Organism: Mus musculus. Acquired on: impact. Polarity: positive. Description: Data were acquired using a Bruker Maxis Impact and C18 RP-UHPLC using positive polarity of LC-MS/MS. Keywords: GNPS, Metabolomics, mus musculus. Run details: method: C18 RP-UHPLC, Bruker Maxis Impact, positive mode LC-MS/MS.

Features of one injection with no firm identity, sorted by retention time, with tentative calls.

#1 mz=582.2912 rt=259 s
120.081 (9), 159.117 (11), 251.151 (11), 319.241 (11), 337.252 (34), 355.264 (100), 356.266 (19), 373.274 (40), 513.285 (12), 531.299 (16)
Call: By mass alone: 159.117 C12H15+. Formula: undetermined. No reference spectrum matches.

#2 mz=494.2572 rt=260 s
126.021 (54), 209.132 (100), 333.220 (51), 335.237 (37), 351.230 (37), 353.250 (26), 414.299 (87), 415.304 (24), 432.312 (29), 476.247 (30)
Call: Tentative composition C26H40NO6S+. This scan alone may not settle the call. (p = 0.68).
Assigned peaks: m/z 414.299 C26H40NO3+ loss of SO3 | m/z 353.250 C21H37O2S+ | m/z 351.230 C24H31O2+ | m/z 335.237 C24H31O+ | m/z 333.220 C24H29O+ | m/z 209.132 C16H17+ | m/z 126.021 C2H8NO3S+

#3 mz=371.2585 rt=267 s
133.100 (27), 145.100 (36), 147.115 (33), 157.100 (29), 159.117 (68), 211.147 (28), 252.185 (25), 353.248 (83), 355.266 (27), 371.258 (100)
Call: Ion formula C24H35O3+; adduct and structure open. May be an in-source fragment. (p = 1.00).
Assigned peaks: m/z 371.258 precursor | m/z 211.147 C16H19+ | m/z 159.117 C12H15+ | m/z 145.100 C11H13+ | m/z 133.100 C10H13+
